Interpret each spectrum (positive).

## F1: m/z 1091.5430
101.0234; 2 <C4H5O3+>
127.0388; 4 <C6H7O3+>
129.0542; 4 <C6H9O3+>
145.0502; 7 <C6H9O4+>
405.3544; 2 <C30H45+>
423.3673; 5
424.3648; 2
491.2464; 3
507.1357; 17
508.1314; 4
523.0993; 2
963.4697; 3
981.4727; 3
1091.5446; 100 <C54H84NaO21+ (precursor)>
Result: [M+Na]+ of C54H84O21; probably Soyasaponin bg, CC1=C(O)C(=O)CC(OC2CC(C)(C)CC3C4=CCC5C6(C)CCC(OC7OC(C(=O)O)C(O)C(O)C7OC7OC(CO)C(O)C(O)C7OC7OC(C)C(O)C(O)C7O)C(C)(CO)C6CCC5(C)C4(C)CCC23C)O1 or a near isomer. Likely class: Prenol lipids. Retention time: 6.0 min.
Possible structures for C54H84O21 [M+Na]+ (probability): Soyasaponin bg, CC1=C(O)C(=O)CC(OC2CC(C)(C)CC3C4=CCC5C6(C)CCC(OC7OC(C(=O)O)C(O)C(O)C7OC7OC(CO)C(O)C(O)C7OC7OC(C)C(O)C(O)C7O)C(C)(CO)C6CCC5(C)C4(C)CCC23C)O1 (78%); not listed (22%)

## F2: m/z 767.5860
149.1323; 4
195.1390; 4 <C12H19O2+>
221.1539; 6 <C14H21O2+>
339.2711; 16 <C24H35O+>
340.2724; 4
343.2655; 9 <C23H35O2+>
355.2646; 5 <C24H35O2+>
357.2812; 100 <C24H37O2+>
358.2850; 25
359.2854; 4
373.2752; 8 <C24H37O3+>
375.1851; 6
375.2871; 6
391.2855; 4
Result: [M+H]+ of C48H78O7; a weak lead is CC(CCC(=O)OC1CCC2(C)C(CCC3C2CC(O)C2(C)C(C(C)CCC(=O)O)CCC32)C1)C1CCC2C3CCC4CC(O)CCC4(C)C3CC(O)C12C or something close to it. Likely class: Steroids and steroid derivatives. Retention time: 6.0 min.
Possible structures for C48H78O7 [M+H]+ (probability): CC(CCC(=O)OC1CCC2(C)C(C1)CC(O)C1C2CCC2(C)C(C(C)CCC(=O)O)CCC12)C1CCC2C3C(O)CC4CC(O)CCC4(C)C3CCC12C (12%); CC(CCC(=O)OC1CCC2(C)C(CCC3C2CC(O)C2(C)C(C(C)CCC(=O)O)CCC32)C1)C1CCC2C3CCC4CC(O)CCC4(C)C3CC(O)C12C (8%); CC(CCC(=O)O)C1CCC2C3C(O)CC4CC(OC(=O)CCC(C)C5CCC6C7CCC8CC(O)CCC8(C)C7CC(O)C56C)CCC4(C)C3CCC12C (3%); CC(CCC(=O)OC1CCC2(C)C(C1)CC(O)C1C2CCC2(C)C(C(C)CCC(=O)O)CCC12)C1CCC2C3CC(O)C4CC(O)CCC4(C)C3CCC12C (3%); CC(CCC(=O)OC1CC2CC(O)CCC2(C)C2CCC3(C)C(C(C)CCC(=O)O)CCC3C12)C1CCC2C3C(O)CC4CC(O)CCC4(C)C3CCC12C (3%); not listed (71%)

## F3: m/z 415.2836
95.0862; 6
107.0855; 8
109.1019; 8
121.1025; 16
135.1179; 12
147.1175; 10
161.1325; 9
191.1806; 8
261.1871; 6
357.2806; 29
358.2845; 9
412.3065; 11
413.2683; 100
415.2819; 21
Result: Ion formula C24H40NaO4+; adduct and structure open. Retention time: 6.0 min.

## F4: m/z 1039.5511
127.0394; 8 <C6H7O3+>
145.0499; 28 <C6H9O4+>
201.1636; 6
203.1806; 7 <C15H23+>
217.1961; 11 <C16H25+>
365.3245; 7
405.3543; 23 <C30H45+>
406.3574; 9
423.3647; 100 <C30H47O+>
424.3684; 36
441.3763; 7 <C30H49O2+>
567.4069; 13
581.3868; 9 <C36H53O6+>
599.3968; 7 <C36H55O7+>
Result: [M+H]+ of C53H82O20; probably 3-Rha(1-2)Ara(1-2)GluA-22-DDMP Soyasaponenol B (NMR), CC1=C(O)C(=O)CC(OC2CC(C)(C)CC3C4=CCC5C6(C)CCC(OC7OC(C(=O)O)C(O)C(O)C7OC7OCC(O)C(O)C7OC7OC(C)C(O)C(O)C7O)C(C)(CO)C6CCC5(C)C4(C)CCC23C)O1 or a near isomer. Likely class: Organooxygen compounds. Retention time: 6.1 min.
Possible structures for C53H82O20 [M+H]+ (probability): 3-Rha(1-2)Ara(1-2)GluA-22-DDMP Soyasaponenol B (NMR), CC1=C(O)C(=O)CC(OC2CC(C)(C)CC3C4=CCC5C6(C)CCC(OC7OC(C(=O)O)C(O)C(O)C7OC7OCC(O)C(O)C7OC7OC(C)C(O)C(O)C7O)C(C)(CO)C6CCC5(C)C4(C)CCC23C)O1 (80%); not listed (20%)

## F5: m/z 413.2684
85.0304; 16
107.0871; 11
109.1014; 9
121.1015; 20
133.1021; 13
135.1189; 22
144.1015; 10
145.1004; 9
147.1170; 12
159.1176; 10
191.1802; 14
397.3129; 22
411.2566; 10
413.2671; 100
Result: Ion formula C24H38NaO4+; adduct and structure open. A better scan would help confirm this. Retention time: 6.1 min.

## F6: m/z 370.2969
81.0712; 13
85.0292; 100 <C4H5O2+>
107.0855; 13 <C8H11+>
135.1182; 10 <C10H15+>
144.1020; 10 <C7H14NO2+>
145.1019; 14 <C11H13+>
193.1958; 10 <C14H25+>
227.1796; 16
268.2657; 67 <C17H34NO+>
269.2698; 10
311.2263; 13
313.2344; 23
355.2673; 28
370.2980; 17 <C21H40NO4+ (precursor)>
Result: Ion formula C21H40NO4+; adduct and structure open. A better scan would help confirm this. Retention time: 6.2 min.

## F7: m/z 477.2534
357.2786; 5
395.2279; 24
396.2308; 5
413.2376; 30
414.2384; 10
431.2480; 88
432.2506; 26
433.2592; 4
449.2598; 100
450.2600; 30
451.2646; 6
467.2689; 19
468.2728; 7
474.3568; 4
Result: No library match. No formula scored well. Losses from the precursor: CO to 449.2598, CH2O2 to 431.2480, CH2O2 + H2O to 413.2376. Retention time: 6.3 min.

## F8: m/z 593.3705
161.0968; 10 <C11H13O+>
173.0970; 9 <C12H13O+>
175.1125; 10 <C12H15O+>
215.1444; 15 <C15H19O+>
227.1430; 18
255.1763; 9 <C18H23O+>
269.1912; 15 <C19H25O+>
363.3062; 13 <C27H39+>
381.3159; 94 <C27H41O+>
382.3205; 23
399.3274; 100 <C27H43O2+>
400.3302; 34
417.3368; 36 <C27H45O3+>
418.3416; 10
Result: C33H53O9+; most likely C33H52O9 as [M+H]+. No structure assigned. Retention time: 6.3 min.

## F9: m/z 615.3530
199.0211; 5
217.0320; 12 <C6H10NaO7+>
381.3223; 4
399.3292; 6 <C27H43O2+>
417.3327; 6
439.3189; 100 <C27H44NaO3+>
440.3220; 26
445.3083; 4
457.3312; 26
458.3330; 9
473.3047; 4
558.0381; 4
578.3118; 4
615.3564; 5 <C33H52NaO9+ (precursor)>
Result: C33H52NaO9+; most likely C33H52O9 as [M+Na]+. No structure assigned. Likely class: Steroids and steroid derivatives. Retention time: 6.3 min.
Possible structures for C33H52O9 [M+Na]+ (probability): C=C1CCC(O)CC1=CC=C1CCCC2(C)C1CCC2C(C)CCC(OC1OC(C(=O)O)C(O)C(O)C1O)C(C)(C)O (18%); not listed (82%)

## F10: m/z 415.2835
85.0288; 24 <C4H5O2+>
135.1181; 17 <C10H15+>
145.1017; 36 <C11H13+>
147.1170; 21 <C11H15+>
159.1172; 32 <C12H15+>
171.1143; 18
213.1653; 27 <C16H21+>
241.1962; 17 <C18H25+>
289.2173; 25 <C19H29O2+>
357.2785; 32 <C22H38NaO2+>
397.3122; 87
398.3128; 22
413.2696; 40
415.2840; 100 <C24H40NaO4+ (precursor)>
Result: Ion formula C24H40NaO4+; adduct and structure open. Likely class: Steroids and steroid derivatives. Retention time: 6.4 min.

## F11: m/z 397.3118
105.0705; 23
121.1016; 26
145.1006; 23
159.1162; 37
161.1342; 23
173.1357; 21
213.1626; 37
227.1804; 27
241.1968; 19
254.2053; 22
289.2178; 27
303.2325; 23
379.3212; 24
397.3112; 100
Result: Ion formula C27H41O2+; adduct and structure open. A better scan would help confirm this. Retention time: 6.5 min.

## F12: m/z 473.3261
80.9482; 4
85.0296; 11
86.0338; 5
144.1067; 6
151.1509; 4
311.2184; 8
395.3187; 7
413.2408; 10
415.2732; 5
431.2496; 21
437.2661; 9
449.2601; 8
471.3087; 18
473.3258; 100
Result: Ion formula C27H46NaO5+; adduct and structure open. A better scan would help confirm this. Retention time: 6.5 min.

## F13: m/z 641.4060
185.0443; 10 <C8H9O5+>
479.3512; 3 <C30H48NaO3+>
531.3400; 1
575.3303; 1
579.3292; 2
584.3395; 2
593.3388; 2
596.3394; 1
622.0372; 2
641.4048; 100 <C36H58NaO8+ (precursor)>
Result: C36H58NaO8+; most likely C36H58O8 as [M+Na]+. No structure assigned. A better scan would help confirm this. Retention time: 6.7 min.
Possible structures for C36H58O8 [M+Na]+ (probability): CC1(C)CCC2(C(=O)OC3OC(CO)C(O)C(O)C3O)CCC3(C)C(=CCC4C5(C)CCC(O)C(C)(C)C5CCC43C)C2C1 (18%); Clavaric acid, CC(CCC(O)C(C)(C)O)C1CCC2(C)C3=C(CCC12C)C1(C)CC(OC(=O)CC(C)(O)CC(=O)O)C(=O)C(C)(C)C1CC3 (12%); CC1CCC2(C(=O)OC3OC(CO)C(O)C(O)C3O)CCC3(C)C(=CCC4C5(C)CCC(O)C(C)(C)C5CCC43C)C2C1C (8%); not listed (62%)

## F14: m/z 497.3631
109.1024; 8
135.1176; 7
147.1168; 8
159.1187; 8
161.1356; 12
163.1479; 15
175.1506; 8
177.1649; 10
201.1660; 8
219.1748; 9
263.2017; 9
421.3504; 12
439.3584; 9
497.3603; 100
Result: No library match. No formula scored well. Fragments with one fitting formula: 147.1168 C11H15+, 135.1176 C10H15+. Retention time: 6.8 min.

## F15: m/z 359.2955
93.0709; 34 <C7H9+>
95.0862; 43 <C7H11+>
107.0871; 58
109.1016; 48 <C8H13+>
121.1012; 49 <C9H13+>
123.1168; 27 <C9H15+>
133.1015; 27 <C10H13+>
135.1174; 100 <C10H15+>
147.1177; 23 <C11H15+>
149.1332; 87 <C11H17+>
161.1329; 20 <C12H17+>
163.1495; 35 <C12H19+>
195.1382; 31 <C12H19O2+>
359.3008; 30
Result: [M+H-H2O]+ of C24H40O3; best candidate, uncertain: Lithocholic acid, CC(CCC(=O)O)C1CCC2C3CCC4CC(O)CCC4(C)C3CCC12C. Likely class: Steroids and steroid derivatives. Retention time: 7.3 min.
Possible structures for C24H40O3 [M+H-H2O]+ (probability): Lithocholic acid, CC(CCC(=O)O)C1CCC2C3CCC4CC(O)CCC4(C)C3CCC12C (59%); CC(CCC(=O)O)C1CCC2C3CCC4CCCC(O)C4(C)C3CCC12C (4%); 7alpha-Hydroxy-5beta-cholan-24-oic Acid, CC(CCC(=O)O)C1CCC2C3C(O)CC4CCCCC4(C)C3CCC12C (3%); not listed (34%)

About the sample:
Sample origin: Acinonyx jubatus
Acquired on: maXis
Health: healthy
Method: C18 positive ESI maXis
Material: feces
Treatment: original diet (Special Beef)
Dataset: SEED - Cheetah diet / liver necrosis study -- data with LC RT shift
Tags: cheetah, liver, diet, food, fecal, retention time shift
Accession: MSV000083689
